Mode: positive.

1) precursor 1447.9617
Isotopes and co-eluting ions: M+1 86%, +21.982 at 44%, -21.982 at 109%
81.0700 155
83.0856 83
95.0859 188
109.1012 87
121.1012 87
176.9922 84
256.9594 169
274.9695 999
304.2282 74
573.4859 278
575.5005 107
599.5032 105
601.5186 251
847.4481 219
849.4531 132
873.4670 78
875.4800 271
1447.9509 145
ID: Best ion formula, uncertain: C79H142NaO17P2+. (p = 0.53). It comes off at 9.1 min. CE 30.
Peaks: 81.0700 = C6H9+ | 83.0856 = C6H11+ | 95.0859 = C7H11+ | 109.1012 = C8H13+ | 121.1012 = C9H13+ | 176.9922 = C3H7NaO5P+ | 256.9594 = C3H8NaO8P2+ | 274.9695 = C3H10NaO9P2+ | 1447.9509 = C79H142NaO17P2+ precursor

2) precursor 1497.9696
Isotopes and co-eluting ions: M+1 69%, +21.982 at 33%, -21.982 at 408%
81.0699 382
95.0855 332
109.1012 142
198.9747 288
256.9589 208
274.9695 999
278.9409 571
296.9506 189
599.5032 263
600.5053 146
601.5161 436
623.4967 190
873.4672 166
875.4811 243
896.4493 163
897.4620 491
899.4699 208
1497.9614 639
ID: Small ions: 109.1012 C8H13+, 95.0855 C7H11+, 81.0699 C6H9+. No confident formula. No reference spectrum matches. It comes off at 9.2 min. CE 30.

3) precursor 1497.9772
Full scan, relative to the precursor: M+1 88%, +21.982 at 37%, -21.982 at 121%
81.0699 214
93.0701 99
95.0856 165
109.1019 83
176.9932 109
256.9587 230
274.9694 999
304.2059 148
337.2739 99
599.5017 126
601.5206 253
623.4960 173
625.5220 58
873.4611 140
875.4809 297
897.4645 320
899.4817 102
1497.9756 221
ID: Best ion formula, uncertain: C83H144NaO17P2+. (p = 0.55). It comes off at 9.2 min. CE 30.
Peaks: 81.0699 = C6H9+ | 93.0701 = C7H9+ | 95.0856 = C7H11+ | 109.1019 = C8H13+ | 176.9932 = C3H7NaO5P+ | 256.9587 = C3H8NaO8P2+ | 274.9694 = C3H10NaO9P2+ | 337.2739 = C21H37O3+ | 1497.9756 = C83H144NaO17P2+ precursor

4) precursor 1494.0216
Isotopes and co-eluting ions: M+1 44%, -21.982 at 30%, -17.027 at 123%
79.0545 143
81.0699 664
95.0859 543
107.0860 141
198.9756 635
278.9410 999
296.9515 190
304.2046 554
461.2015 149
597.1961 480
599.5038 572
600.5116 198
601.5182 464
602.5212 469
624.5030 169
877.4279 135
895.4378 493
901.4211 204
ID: Best ion formula, uncertain: C83H148NO17P2+. What was isolated is the M+1 isotope of that ion. (p = 0.73). It comes off at 9.2 min. CE 30.

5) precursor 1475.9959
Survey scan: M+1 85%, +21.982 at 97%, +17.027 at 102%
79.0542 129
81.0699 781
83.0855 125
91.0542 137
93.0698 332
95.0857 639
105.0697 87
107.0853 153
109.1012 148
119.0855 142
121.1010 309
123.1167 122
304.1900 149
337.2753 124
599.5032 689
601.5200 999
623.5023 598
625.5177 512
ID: Best ion formula, uncertain: C83H145O17P2+. This ion alone may not settle the call. It comes off at 9.1 min. CE 30.

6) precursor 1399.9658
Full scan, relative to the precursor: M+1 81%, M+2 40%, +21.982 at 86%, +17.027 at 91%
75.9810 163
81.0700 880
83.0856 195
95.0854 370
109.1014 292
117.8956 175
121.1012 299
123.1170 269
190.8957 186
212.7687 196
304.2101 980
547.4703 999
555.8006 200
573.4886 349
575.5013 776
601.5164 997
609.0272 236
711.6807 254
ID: Best ion formula, uncertain: C77H141O17P2+. Some main peaks are unassigned, so the spectrum may be mixed. It comes off at 9.1 min. CE 30.

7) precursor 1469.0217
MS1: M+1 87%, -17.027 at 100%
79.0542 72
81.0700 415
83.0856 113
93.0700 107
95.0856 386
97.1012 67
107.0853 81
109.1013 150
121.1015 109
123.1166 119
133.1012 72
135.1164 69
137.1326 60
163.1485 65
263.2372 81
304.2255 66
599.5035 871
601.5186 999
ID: Ion formula C81H148NO17P2+; adduct and structure open. Some main peaks are unassigned, so the spectrum may be mixed. It comes off at 9.2 min. CE 30.

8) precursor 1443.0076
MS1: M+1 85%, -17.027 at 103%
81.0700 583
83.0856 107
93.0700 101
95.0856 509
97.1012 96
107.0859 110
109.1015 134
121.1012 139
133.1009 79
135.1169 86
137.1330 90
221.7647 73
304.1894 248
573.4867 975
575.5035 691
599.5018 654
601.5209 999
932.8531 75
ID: Ion formula C79H146NO17P2+; adduct and structure open. Some main peaks are unassigned, so the spectrum may be mixed. It comes off at 9.2 min. CE 30.

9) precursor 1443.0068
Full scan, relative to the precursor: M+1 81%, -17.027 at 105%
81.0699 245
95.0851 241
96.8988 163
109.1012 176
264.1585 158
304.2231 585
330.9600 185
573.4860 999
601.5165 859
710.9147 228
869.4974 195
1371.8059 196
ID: Best ion formula, uncertain: C79H146NO17P2+. Some main peaks are unassigned, so the spectrum may be mixed. It comes off at 9.1 min. CE 30.

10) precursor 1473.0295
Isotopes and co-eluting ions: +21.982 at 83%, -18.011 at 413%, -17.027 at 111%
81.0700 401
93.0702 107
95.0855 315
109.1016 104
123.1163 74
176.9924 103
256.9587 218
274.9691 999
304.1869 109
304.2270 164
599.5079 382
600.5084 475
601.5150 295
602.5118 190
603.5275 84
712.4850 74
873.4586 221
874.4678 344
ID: Small ions: 123.1163 C9H15+, 109.1016 C8H13+, 95.0855 C7H11+, 93.0702 C7H9+, 81.0700 C6H9+. No confident formula. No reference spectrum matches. It comes off at 9.2 min. CE 30.

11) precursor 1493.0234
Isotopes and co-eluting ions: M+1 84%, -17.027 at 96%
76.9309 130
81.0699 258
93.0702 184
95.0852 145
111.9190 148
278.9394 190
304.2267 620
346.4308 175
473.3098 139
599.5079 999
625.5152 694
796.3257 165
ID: Best ion formula, uncertain: C83H148NO17P2+. Some main peaks are unassigned, so the spectrum may be mixed. It comes off at 9.1 min. CE 30.

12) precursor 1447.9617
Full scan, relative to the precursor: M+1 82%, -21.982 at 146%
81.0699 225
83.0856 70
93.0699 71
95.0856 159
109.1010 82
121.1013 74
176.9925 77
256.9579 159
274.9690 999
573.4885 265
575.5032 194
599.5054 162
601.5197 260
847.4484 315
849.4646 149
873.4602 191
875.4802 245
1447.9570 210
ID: Best ion formula, uncertain: C79H142NaO17P2+. Some main peaks are unassigned, so the spectrum may be mixed. It comes off at 9.2 min. CE 30.

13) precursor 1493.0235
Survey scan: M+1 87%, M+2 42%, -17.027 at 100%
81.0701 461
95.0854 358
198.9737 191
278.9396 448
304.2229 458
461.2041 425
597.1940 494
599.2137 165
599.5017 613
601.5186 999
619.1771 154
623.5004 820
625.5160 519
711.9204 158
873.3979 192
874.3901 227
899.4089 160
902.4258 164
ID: Best ion formula, uncertain: C83H148NO17P2+. Some main peaks are unassigned, so the spectrum may be mixed. It comes off at 9.1 min. CE 30.

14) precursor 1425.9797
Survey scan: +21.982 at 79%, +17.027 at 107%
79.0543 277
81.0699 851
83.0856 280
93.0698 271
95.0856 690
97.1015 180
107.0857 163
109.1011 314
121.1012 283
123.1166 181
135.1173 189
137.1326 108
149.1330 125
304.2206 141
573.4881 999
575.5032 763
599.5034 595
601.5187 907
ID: Ion formula C79H143O17P2+; adduct and structure open. Class: Glycerophospholipids. (p = 0.94). It comes off at 9.2 min. CE 30.
Peaks: 79.0543 = C6H7+ | 81.0699 = C6H9+ | 83.0856 = C6H11+ | 93.0698 = C7H9+ | 95.0856 = C7H11+ | 97.1015 = C7H13+ | 107.0857 = C8H11+ | 109.1011 = C8H13+ | 121.1012 = C9H13+ | 123.1166 = C9H15+ | 135.1173 = C10H15+ | 137.1326 = C10H17+ | 149.1330 = C11H17+

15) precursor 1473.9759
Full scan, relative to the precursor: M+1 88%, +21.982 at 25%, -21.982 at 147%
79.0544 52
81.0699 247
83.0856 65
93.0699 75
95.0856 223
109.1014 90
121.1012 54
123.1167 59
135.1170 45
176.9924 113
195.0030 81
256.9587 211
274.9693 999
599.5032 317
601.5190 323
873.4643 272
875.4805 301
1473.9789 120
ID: Likely the lipid CL 72:7 (C81H144O17P2, [M+Na]+). (p = 0.74). It comes off at 9.2 min. CE 30.
Peaks: 79.0544 = C6H7+ | 81.0699 = C6H9+ | 83.0856 = C6H11+ | 93.0699 = C7H9+ | 95.0856 = C7H11+ | 109.1014 = C8H13+ | 121.1012 = C9H13+ | 123.1167 = C9H15+ | 135.1170 = C10H15+ | 176.9924 = C3H7NaO5P+ | 195.0030 = C3H9NaO6P+ | 256.9587 = C3H8NaO8P2+ | 274.9693 = C3H10NaO9P2+ | 1473.9789 = C81H144NaO17P2+ precursor

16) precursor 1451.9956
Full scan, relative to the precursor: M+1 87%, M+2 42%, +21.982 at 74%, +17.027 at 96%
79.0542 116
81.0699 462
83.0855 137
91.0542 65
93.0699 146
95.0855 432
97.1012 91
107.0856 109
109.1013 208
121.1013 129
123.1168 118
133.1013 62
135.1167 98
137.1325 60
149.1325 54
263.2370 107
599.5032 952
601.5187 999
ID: Best ion formula, uncertain: C81H145O17P2+. (p = 0.80). It comes off at 9.2 min. CE 30.
Peaks: 79.0542 = C6H7+ | 81.0699 = C6H9+ | 83.0855 = C6H11+ | 91.0542 = C7H7+ | 93.0699 = C7H9+ | 95.0855 = C7H11+ | 97.1012 = C7H13+ | 107.0856 = C8H11+ | 109.1013 = C8H13+ | 121.1013 = C9H13+ | 123.1168 = C9H15+ | 133.1013 = C10H13+ | 135.1167 = C10H15+ | 137.1325 = C10H17+ | 149.1325 = C11H17+ | 263.2370 = C18H31O+

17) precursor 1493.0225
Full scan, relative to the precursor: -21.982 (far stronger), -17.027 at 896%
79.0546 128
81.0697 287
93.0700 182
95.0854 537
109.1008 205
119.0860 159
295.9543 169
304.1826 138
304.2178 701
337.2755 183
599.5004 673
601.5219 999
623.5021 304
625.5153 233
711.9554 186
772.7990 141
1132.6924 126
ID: Best ion formula, uncertain: C83H148NO17P2+. It comes off at 9.2 min. CE 30.

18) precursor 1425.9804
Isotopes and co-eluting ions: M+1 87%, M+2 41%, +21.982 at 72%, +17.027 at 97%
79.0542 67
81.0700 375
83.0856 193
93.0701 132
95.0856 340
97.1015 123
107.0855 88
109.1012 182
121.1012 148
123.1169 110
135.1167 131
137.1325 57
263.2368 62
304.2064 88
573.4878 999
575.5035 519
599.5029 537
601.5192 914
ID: Ion formula C79H143O17P2+; adduct and structure open. Some main peaks are unassigned, so the spectrum may be mixed. It comes off at 9.2 min. CE 30.

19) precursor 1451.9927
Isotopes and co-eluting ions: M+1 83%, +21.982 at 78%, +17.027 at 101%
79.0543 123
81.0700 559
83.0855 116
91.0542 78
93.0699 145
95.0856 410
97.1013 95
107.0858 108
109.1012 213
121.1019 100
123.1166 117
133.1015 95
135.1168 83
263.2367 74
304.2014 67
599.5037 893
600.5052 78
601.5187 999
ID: Best ion formula, uncertain: C81H145O17P2+. Some main peaks are unassigned, so the spectrum may be mixed. It comes off at 9.2 min. CE 30.

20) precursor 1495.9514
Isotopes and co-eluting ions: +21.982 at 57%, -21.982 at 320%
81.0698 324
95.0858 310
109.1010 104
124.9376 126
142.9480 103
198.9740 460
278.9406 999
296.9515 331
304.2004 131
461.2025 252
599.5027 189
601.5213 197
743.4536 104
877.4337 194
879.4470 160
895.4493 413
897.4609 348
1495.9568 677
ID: Small ions: 109.1010 C8H13+, 95.0858 C7H11+, 81.0698 C6H9+. No confident formula. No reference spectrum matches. It comes off at 9.2 min. CE 30.

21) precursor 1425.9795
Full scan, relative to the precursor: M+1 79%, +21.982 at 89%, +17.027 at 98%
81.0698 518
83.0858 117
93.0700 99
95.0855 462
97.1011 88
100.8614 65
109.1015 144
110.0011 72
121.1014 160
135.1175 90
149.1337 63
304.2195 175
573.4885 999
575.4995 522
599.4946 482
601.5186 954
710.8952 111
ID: Ion formula C79H143O17P2+; adduct and structure open. Some main peaks are unassigned, so the spectrum may be mixed. It comes off at 9.1 min. CE 30.

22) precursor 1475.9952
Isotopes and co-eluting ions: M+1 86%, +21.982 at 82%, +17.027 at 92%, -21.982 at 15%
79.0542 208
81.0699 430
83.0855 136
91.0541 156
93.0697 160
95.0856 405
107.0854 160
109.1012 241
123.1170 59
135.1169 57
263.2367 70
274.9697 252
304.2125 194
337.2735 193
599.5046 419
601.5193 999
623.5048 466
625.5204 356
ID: Best ion formula, uncertain: C83H145O17P2+. This scan alone may not settle the call. Some main peaks are unassigned, so the spectrum may be mixed. It comes off at 9.2 min. CE 30.

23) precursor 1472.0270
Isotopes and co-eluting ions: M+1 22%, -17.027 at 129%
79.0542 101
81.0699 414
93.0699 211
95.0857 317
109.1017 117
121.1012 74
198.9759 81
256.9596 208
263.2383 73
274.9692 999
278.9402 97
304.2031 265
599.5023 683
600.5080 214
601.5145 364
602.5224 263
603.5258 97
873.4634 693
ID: Small ions: 121.1012 C9H13+, 109.1017 C8H13+, 95.0857 C7H11+, 93.0699 C7H9+, 81.0699 C6H9+, 79.0542 C6H7+. No confident formula. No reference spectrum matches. It comes off at 9.2 min. CE 30.

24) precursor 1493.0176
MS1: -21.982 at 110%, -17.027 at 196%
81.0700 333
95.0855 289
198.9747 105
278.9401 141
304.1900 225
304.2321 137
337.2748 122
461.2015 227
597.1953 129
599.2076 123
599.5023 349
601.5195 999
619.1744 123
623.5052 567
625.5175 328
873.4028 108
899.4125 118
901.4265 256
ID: Best ion formula, uncertain: C83H148NO17P2+. This scan alone may not settle the call. Some main peaks are unassigned, so the spectrum may be mixed. It comes off at 9.2 min. CE 30.

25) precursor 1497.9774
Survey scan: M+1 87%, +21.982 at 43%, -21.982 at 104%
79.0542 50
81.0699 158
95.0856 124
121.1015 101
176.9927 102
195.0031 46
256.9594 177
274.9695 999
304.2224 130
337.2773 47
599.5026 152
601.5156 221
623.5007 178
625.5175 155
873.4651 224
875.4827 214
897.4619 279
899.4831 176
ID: Best ion formula, uncertain: C83H144NaO17P2+. It comes off at 9.1 min. CE 30.

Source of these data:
Organism: Homo sapiens
Instrument: Thermo Q Exactive HF hybrid Orbitrap
Sample metadata: mass range: highmz; genotype: HADHA mutant; method: reversed phase C18, positive mode; material: iPSC-derived cardiomyocytes; time: 12 days; treatment: fatty acid supplementation
Title: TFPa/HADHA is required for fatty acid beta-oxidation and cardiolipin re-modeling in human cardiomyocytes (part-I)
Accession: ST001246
